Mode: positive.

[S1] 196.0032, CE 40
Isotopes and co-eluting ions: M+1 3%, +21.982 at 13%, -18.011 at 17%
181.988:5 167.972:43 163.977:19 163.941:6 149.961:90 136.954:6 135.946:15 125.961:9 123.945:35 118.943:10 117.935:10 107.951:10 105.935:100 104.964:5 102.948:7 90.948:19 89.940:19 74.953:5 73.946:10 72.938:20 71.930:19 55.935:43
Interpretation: Likely inorganic or metal-containing ion. It comes off at 117 s.

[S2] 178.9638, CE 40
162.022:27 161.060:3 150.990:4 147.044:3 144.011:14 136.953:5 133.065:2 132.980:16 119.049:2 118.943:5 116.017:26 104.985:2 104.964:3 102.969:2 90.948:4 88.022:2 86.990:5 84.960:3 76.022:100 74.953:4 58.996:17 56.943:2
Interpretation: Likely inorganic or metal-containing ion. This scan alone may not settle the call. The spectrum may be mixed. It comes off at 117 s.

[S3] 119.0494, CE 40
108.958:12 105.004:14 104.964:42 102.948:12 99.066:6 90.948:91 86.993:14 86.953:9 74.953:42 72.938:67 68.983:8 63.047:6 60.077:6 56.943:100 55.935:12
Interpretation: Likely inorganic or metal-containing ion. The spectrum may be mixed. It comes off at 117 s.

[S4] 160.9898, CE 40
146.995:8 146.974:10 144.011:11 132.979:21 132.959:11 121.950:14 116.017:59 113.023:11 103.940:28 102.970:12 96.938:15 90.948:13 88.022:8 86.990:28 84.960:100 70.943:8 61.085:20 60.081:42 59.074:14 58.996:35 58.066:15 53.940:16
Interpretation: Fragments with one fitting formula: 113.023 C5H5O3+. No formula scored well. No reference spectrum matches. The spectrum may be mixed. It comes off at 119 s.

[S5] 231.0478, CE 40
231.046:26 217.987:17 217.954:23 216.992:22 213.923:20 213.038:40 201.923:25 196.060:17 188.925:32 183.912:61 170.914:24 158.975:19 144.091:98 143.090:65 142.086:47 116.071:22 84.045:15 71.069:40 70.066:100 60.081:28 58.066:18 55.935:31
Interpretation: Precursor loses H2O to 213.038. Fragments with one fitting formula: 84.045 C4H6NO+. No formula scored well. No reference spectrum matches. The spectrum may be mixed. It comes off at 119 s.

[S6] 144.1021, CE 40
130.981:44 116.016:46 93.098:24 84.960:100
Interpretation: The ion is C7H14NO2+. Much of the strong signal is not assigned to this ion. The spectrum may be mixed. It comes off at 119 s.

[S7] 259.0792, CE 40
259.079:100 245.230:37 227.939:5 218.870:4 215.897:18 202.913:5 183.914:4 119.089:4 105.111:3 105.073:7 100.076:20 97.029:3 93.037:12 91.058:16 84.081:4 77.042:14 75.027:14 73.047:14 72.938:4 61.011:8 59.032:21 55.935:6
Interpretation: Fragments with one fitting formula: 100.076 C5H10NO+, 97.029 C5H5O2+, 84.081 C5H10N+. No formula scored well. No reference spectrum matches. The spectrum may be mixed. It comes off at 119 s.

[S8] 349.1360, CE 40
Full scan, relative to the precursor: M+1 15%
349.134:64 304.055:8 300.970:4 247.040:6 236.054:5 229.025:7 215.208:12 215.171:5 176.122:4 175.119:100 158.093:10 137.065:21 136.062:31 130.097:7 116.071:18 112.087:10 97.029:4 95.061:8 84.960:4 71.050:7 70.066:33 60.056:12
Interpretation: Fragments with one fitting formula: 158.093 C6H12N3O2+, 130.097 C5H12N3O+, 116.071 C5H10NO2+, 112.087 C5H10N3+, 95.061 C5H7N2+, 71.050 C4H7O+, 70.066 C4H8N+. No formula scored well. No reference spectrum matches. It comes off at 119 s.

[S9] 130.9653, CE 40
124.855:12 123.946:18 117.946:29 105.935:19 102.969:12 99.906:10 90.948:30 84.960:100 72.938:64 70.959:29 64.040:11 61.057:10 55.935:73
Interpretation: Likely inorganic or metal-containing ion. The spectrum may be mixed. It comes off at 120 s.

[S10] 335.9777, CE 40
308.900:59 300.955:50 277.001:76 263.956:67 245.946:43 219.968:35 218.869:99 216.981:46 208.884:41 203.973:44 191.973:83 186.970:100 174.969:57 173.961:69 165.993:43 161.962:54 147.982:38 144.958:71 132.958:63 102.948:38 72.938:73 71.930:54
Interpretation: Likely inorganic or metal-containing ion. It comes off at 121 s.

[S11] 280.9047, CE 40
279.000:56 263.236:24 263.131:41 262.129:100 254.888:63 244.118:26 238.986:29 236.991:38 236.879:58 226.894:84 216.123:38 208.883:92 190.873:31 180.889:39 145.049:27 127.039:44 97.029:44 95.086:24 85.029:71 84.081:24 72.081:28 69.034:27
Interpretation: Fragments with one fitting formula: 72.081 C4H10N+, 69.034 C4H5O+. No formula scored well. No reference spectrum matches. The spectrum may be mixed. It comes off at 121 s.

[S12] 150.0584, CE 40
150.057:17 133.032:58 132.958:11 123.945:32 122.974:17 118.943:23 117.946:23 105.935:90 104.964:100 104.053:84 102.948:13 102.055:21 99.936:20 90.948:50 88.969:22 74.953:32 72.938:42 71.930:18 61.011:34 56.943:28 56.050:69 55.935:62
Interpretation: The ion is C5H12NO2S+. Much of the strong signal is not assigned to this ion. The spectrum may be mixed. It comes off at 121 s.

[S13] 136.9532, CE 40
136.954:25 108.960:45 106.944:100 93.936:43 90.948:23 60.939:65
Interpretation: Likely inorganic or metal-containing ion. The spectrum may be mixed. It comes off at 122 s.

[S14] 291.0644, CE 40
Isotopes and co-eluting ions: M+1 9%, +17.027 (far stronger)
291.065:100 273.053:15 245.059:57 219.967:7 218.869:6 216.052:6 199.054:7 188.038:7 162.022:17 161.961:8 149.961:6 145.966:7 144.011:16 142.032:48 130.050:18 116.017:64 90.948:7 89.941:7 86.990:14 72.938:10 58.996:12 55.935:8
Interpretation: Tentative composition C10H15N2O6S+. It comes off at 122 s.
Candidates for C10H16N2O7S [M+H-H2O]+, with the chance of each: O=C(O)CCC(NC(CS)C(=O)NCC(=O)O)C(=O)O (in silico), p=0.18; other, p=0.82
Peak formulas, by exact mass: 291.065 precursor; 245.059 C9H13N2O4S+ loss of CH2O2; 216.052 C8H10NO6+ loss of C2H5NS; 199.054 C8H11N2O2S+ loss of C2H4O4; 188.038 C7H10NO3S+ loss of C3H5NO3; 162.022 C5H8NO3S+ loss of C5H7NO3; 144.011 C5H6NO2S+ loss of C5H9NO4; 142.032 C6H8NOS+ loss of C4H7NO5; 130.050 C5H8NO3+ loss of C5H7NO3S; 116.017 C4H6NOS+ loss of C6H9NO5; 86.990 C3H3OS+; 58.996 C2H3S+

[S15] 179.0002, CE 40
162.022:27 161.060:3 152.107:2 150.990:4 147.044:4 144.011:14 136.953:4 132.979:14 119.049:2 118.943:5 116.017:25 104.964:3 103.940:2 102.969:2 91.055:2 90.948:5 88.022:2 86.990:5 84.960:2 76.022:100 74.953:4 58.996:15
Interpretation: Likely inorganic or metal-containing ion. This scan alone may not settle the call. The spectrum may be mixed. It comes off at 122 s.

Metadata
Organism: Triticum aestivum
Instrument: Thermo Q Exactive HF-X Orbitrap
Extract: 80% methanol
Method: positive polarity, C18
Material: grain
Strain: Zhengmai 7698
Sample: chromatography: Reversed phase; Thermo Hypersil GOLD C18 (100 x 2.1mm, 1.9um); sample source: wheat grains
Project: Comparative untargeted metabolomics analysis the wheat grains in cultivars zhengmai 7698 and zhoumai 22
